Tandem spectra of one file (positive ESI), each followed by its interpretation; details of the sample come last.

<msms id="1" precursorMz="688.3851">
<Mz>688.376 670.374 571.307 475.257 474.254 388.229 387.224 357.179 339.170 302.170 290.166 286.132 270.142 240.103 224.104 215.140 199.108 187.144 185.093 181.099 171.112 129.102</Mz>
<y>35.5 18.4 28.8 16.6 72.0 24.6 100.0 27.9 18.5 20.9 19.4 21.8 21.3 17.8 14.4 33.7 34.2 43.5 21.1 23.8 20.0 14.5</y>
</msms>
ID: Mass differences fit H2O to 670.374. Fragments with one fitting formula: 171.112 C8H15N2O2+, 129.102 C6H13N2O+. Observed at 193 s.

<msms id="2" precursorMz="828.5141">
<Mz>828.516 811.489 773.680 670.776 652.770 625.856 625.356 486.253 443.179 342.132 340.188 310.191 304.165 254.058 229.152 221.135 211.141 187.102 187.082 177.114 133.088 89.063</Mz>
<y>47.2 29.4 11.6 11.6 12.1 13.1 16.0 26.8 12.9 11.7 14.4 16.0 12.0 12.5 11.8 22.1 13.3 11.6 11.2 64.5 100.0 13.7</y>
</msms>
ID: Best ion formula, uncertain: C36H78NO19+. Observed at 223 s.
Assigned peaks: 177.114 C11H15NO+•; 304.165 C18H24O4+•; 310.191 C21H26O2+•; 340.188 C18H28O6+•; 342.132 C19H20NO5+; 811.489 C36H75O19+ (NH3 lost); 828.516 C36H78NO19+ precursor

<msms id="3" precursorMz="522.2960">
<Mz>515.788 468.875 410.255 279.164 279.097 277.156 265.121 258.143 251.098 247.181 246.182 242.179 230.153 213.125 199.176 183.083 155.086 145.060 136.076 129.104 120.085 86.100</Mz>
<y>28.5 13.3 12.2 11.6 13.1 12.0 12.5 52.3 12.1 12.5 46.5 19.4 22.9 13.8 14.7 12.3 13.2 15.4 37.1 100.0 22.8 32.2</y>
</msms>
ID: Fragments with one fitting formula: 155.086 C12H11+, 145.060 C5H9N2O3+, 136.076 C8H10NO+. Observed at 227 s.

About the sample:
Organism or sample type: Homo sapiens
Acquired on: maXis
Study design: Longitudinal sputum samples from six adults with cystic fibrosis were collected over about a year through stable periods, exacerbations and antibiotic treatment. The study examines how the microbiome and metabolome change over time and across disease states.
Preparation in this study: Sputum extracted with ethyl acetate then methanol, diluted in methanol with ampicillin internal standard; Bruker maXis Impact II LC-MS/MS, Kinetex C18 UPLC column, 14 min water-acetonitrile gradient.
This injection: extract: ethyl acetate and methanol; material: sputum; clinical group: cystic fibrosis; method: Bruker maXis Impact II, C18 reversed-phase LC-MS/MS
Title: Longitudinal CF Sputum Samples
Repository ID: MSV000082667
